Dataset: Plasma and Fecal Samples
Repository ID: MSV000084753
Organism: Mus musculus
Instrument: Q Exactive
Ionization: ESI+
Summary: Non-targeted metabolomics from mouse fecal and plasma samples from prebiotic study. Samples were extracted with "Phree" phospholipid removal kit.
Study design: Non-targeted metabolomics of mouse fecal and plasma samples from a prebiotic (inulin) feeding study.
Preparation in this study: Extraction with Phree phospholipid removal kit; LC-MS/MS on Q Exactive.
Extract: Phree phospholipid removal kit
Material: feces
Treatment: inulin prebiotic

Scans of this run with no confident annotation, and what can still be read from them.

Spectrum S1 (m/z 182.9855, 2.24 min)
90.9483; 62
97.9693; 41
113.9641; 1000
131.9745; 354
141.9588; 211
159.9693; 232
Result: Reads as inorganic or metal-containing ion.

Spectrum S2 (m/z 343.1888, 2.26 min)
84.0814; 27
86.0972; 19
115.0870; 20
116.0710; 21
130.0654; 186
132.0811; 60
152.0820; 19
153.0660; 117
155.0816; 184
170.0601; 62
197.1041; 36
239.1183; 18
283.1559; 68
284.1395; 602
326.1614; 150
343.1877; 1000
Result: C17H23N6O2+; most likely C17H22N6O2 as [M+H]+. No structure assigned.
Peak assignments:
- 343.1877: precursor
- 326.1614: C17H20N5O2+ (NH3 lost)
- 284.1395: C16H18N3O2+ (CH5N3 lost)
- 283.1559: C16H19N4O+ (CH4N2O lost)
- 197.1041: C8H13N4O2+
- 170.0601: C11H8NO+
- 155.0816: C7H11N2O2+
- 153.0660: C7H9N2O2+
- 132.0811: C9H10N+
- 130.0654: C9H8N+
- 84.0814: C5H10N+
Chance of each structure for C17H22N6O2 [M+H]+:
- NC(N)=NCCCC1NC(=O)C(Cc2c[nH]c3ccccc23)NC1=O 18%
- other 82%

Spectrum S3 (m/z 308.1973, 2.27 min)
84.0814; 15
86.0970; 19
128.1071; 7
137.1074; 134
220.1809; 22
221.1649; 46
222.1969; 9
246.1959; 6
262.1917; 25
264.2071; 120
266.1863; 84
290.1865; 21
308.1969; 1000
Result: C16H26N3O3+; most likely C16H25N3O3 as [M+H]+. No structure assigned. Likely class: Carboxylic acids and derivatives. A better scan would help confirm this.
Peak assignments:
- 308.1969: precursor
- 290.1865: C16H24N3O2+ (H2O lost)
- 266.1863: C14H24N3O2+ (C2H2O lost)
- 264.2071: C15H26N3O+ (CO2 lost)
- 262.1917: C15H24N3O+ (CH2O2 lost)
- 246.1959: C15H24N3+ (CH2O3 lost)
- 222.1969: C13H24N3+ (C3H2O3 lost)
- 221.1649: C13H21N2O+ (C3H5NO2 lost)
- 220.1809: C13H22N3+ (C3H4O3 lost)
- 137.1074: C8H13N2+
- 128.1071: C7H14NO+
- 86.0970: C5H12N+
- 84.0814: C5H10N+
Chance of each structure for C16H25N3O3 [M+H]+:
- CC(=O)NC(CCCCNCCCc1cccnc1)C(=O)O (in silico) 13%
- CC(=O)NC(CCCCN=c1cc(C)n(C)c(C)c1)C(=O)O (in silico) 3%
- other 84%

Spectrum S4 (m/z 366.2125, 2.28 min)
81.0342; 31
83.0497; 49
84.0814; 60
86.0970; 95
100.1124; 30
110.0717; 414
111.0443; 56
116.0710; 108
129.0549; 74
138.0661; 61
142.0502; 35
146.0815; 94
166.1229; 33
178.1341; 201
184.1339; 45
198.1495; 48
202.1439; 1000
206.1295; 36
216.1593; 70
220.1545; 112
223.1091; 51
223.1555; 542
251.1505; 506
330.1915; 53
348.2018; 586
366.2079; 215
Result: Mass differences fit H2O to 348.2018, C6H10O4 to 220.1545. Low-mass fragments fit 146.0815 C6H12NO3+, 138.0661 C6H8N3O+, 129.0549 C6H9O3+, 116.0710 C5H10NO2+, 111.0443 C6H7O2+, 86.0970 C5H12N+, 84.0814 C5H10N+.

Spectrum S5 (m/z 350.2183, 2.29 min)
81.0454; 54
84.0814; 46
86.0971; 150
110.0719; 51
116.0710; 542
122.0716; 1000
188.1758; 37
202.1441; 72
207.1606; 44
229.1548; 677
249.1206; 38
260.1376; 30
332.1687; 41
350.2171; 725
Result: Ranked ion formulas (unconfirmed): C17H28N5O3+, score 0.62. The first would be C17H27N5O3 as [M+H]+. Under C17H28N5O3+: assigned ions: 229.1548 C11H21N2O3+, 207.1606 C11H19N4+, 202.1441 C10H20NO3+, 122.0716 C6H8N3+, 116.0710 C5H10NO2+, 110.0719 C5H8N3+, 86.0971 C5H12N+, 84.0814 C5H10N+, 81.0454 C4H5N2+.

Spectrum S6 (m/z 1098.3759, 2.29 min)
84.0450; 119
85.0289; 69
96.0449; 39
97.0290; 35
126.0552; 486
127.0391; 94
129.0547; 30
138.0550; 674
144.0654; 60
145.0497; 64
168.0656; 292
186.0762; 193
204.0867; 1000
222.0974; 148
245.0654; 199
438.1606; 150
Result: Low-mass fragments fit 144.0654 C6H10NO3+, 138.0550 C7H8NO2+, 127.0391 C6H7O3+, 126.0552 C6H8NO2+, 85.0289 C4H5O2+, 84.0450 C4H6NO+.

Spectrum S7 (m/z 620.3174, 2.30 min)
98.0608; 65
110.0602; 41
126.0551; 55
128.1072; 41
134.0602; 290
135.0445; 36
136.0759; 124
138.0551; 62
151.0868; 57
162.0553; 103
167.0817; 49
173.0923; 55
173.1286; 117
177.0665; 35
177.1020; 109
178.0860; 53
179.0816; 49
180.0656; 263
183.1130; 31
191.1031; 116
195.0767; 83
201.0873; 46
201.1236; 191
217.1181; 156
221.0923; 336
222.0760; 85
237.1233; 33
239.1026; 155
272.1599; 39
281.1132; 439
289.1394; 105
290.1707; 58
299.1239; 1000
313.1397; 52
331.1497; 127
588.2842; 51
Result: Low-mass fragments fit 173.0923 C7H13N2O3+, 151.0868 C8H11N2O+, 138.0551 C7H8NO2+, 136.0759 C8H10NO+, 126.0551 C6H8NO2+, 98.0608 C5H8NO+. Ranked ion formulas (unconfirmed): C31H46N3O10+, score 0.11.

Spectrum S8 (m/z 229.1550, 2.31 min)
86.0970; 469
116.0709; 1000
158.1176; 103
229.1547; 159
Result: Tentatively H-Ile-Pro-OH, CCC(C)C(N)C(=O)N1CCCC1C(=O)O or a related isomer (C11H20N2O3, [M+H]+). Likely class: Carboxylic acids and derivatives.
Peak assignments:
- 229.1547: precursor
- 158.1176: C8H16NO2+ (C3H5NO lost)
- 116.0709: C5H10NO2+
- 86.0970: C5H12N+
Chance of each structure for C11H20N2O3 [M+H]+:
- H-Ile-Pro-OH, CCC(C)C(N)C(=O)N1CCCC1C(=O)O 37%
- Leucylproline, CC(C)CC(N)C(=O)N1CCCC1C(=O)O 14%
- other 49%

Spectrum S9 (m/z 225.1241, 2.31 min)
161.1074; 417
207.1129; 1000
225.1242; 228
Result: C11H17N2O3+; most likely C11H16N2O3 as [M+H]+. No structure assigned. A better scan would help confirm this.
Peak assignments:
- 225.1242: precursor
- 207.1129: C11H15N2O2+ (H2O lost)
- 161.1074: C10H13N2+ (CH2O2 + H2O lost)

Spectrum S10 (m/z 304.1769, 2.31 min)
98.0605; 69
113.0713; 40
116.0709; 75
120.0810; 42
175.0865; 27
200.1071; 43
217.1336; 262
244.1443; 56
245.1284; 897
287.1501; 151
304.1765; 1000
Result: [M+H]+ of C15H21N5O2; probably N=C(N)NCCCC1NC(=O)C(Cc2ccccc2)NC1=O or a near isomer. Likely class: Carboxylic acids and derivatives.
Peak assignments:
- 304.1765: precursor
- 287.1501: C15H19N4O2+ (NH3 lost)
- 245.1284: C14H17N2O2+ (CH5N3 lost)
- 244.1443: C14H18N3O+ (CH4N2O lost)
- 217.1336: C13H17N2O+ (C2H5N3O lost)
- 200.1071: C13H14NO+
- 120.0810: C8H10N+
- 116.0709: C5H10NO2+
- 113.0713: C5H9N2O+
- 98.0605: C5H8NO+
Chance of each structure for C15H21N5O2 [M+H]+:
- N=C(N)NCCCC1NC(=O)C(Cc2ccccc2)NC1=O 74%
- other 26%

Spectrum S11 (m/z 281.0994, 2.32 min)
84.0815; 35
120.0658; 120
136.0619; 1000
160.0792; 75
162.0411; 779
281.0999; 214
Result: [M+H]+ of C10H12N6O4; best candidate, uncertain: 3-hydroxy-2-(7H-purin-6-ylcarbamoylamino)butanoic acid, CC(O)C(NC(=O)Nc1ncnc2nc[nH]c12)C(=O)O.
Peak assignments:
- 281.0999: precursor
- 162.0411: C6H4N5O+
- 136.0619: C5H6N5+
- 120.0658: C4H10NO3+
Chance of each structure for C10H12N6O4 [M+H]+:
- 3-hydroxy-2-(7H-purin-6-ylcarbamoylamino)butanoic acid, CC(O)C(NC(=O)Nc1ncnc2nc[nH]c12)C(=O)O 66%
- other 34%

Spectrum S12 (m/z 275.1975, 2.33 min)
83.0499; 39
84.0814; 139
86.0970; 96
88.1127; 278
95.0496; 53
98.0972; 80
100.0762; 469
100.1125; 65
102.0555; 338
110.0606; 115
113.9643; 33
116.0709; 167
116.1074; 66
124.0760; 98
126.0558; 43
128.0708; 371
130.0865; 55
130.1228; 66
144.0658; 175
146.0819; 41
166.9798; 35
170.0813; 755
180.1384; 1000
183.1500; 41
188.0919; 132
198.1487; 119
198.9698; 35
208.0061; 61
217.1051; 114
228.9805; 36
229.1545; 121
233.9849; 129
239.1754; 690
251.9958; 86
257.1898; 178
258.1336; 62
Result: Best ion formula, uncertain: C13H27N2O4+.
Peak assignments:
- 239.1754: C13H23N2O2+ (2 H2O lost)
- 229.1545: C11H21N2O3+ (C2H6O lost)
- 198.1487: C11H20NO2+ (C2H7NO2 lost)
- 188.0919: C8H14NO4+ (C5H13N lost)
- 183.1500: C10H19N2O+ (C3H8O3 lost)
- 180.1384: C11H18NO+ (C2H9NO3 lost)
- 146.0819: C6H12NO3+
- 144.0658: C6H10NO3+
- 130.1228: C7H16NO+
- 130.0865: C6H12NO2+
- 128.0708: C6H10NO2+
- 126.0558: C6H8NO2+
- 124.0760: C7H10NO+
- 116.1074: C6H14NO+
- 116.0709: C5H10NO2+
- 110.0606: C6H8NO+
- 102.0555: C4H8NO2+
- 100.1125: C6H14N+
- 100.0762: C5H10NO+
- 98.0972: C6H12N+
- 95.0496: C6H7O+
- 88.1127: C5H14N+
- 86.0970: C5H12N+
- 84.0814: C5H10N+

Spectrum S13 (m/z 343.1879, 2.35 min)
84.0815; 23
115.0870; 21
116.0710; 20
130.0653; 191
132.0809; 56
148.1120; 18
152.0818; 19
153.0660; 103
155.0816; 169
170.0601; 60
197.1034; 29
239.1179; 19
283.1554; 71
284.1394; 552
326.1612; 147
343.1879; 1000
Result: Tentatively NC(N)=NCCCC1NC(=O)C(Cc2c[nH]c3ccccc23)NC1=O or a related isomer (C17H22N6O2, [M+H]+). Likely class: Indoles and derivatives.
Peak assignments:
- 343.1879: precursor
- 326.1612: C17H20N5O2+ (NH3 lost)
- 284.1394: C16H18N3O2+ (CH5N3 lost)
- 283.1554: C16H19N4O+ (CH4N2O lost)
- 197.1034: C8H13N4O2+
- 170.0601: C11H8NO+
- 155.0816: C7H11N2O2+
- 153.0660: C7H9N2O2+
- 132.0809: C9H10N+
- 130.0653: C9H8N+
- 84.0815: C5H10N+
Chance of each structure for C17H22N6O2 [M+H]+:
- NC(N)=NCCCC1NC(=O)C(Cc2c[nH]c3ccccc23)NC1=O 55%
- other 45%

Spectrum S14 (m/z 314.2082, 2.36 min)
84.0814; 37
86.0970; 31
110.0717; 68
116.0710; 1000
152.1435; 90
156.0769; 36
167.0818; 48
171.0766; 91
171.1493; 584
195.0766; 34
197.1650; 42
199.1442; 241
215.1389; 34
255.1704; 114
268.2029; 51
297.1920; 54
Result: Tentatively Val-Val-Pro, CC(C)C(N)C(=O)NC(C(=O)N1CCCC1C(=O)O)C(C)C or a related isomer (C15H27N3O4, [M+H]+). Likely class: Carboxylic acids and derivatives.
Peak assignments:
- 268.2029: C14H26N3O2+ (CH2O2 lost)
- 255.1704: C13H23N2O3+ (C2H5NO lost)
- 199.1442: C10H19N2O2+
- 197.1650: C11H21N2O+
- 171.1493: C9H19N2O+
- 171.0766: C7H11N2O3+
- 167.0818: C8H11N2O2+
- 152.1435: C10H18N+
- 116.0710: C5H10NO2+
- 110.0717: C5H8N3+
Chance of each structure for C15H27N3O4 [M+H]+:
- Val-Val-Pro, CC(C)C(N)C(=O)NC(C(=O)N1CCCC1C(=O)O)C(C)C 66%
- other 34%

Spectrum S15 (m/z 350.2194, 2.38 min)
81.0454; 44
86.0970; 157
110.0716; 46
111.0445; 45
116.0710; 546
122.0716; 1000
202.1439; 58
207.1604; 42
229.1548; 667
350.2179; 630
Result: Low-mass fragments fit 122.0716 C6H8N3+, 116.0710 C5H10NO2+, 86.0970 C5H12N+. Ranked ion formulas (unconfirmed): C17H28N5O3+, score 0.10.

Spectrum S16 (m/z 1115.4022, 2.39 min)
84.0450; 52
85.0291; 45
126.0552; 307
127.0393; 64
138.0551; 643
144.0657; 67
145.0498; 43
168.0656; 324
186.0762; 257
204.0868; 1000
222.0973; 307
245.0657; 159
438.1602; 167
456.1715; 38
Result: Low-mass fragments fit 144.0657 C6H10NO3+, 138.0551 C7H8NO2+, 127.0393 C6H7O3+, 126.0552 C6H8NO2+, 84.0450 C4H6NO+.
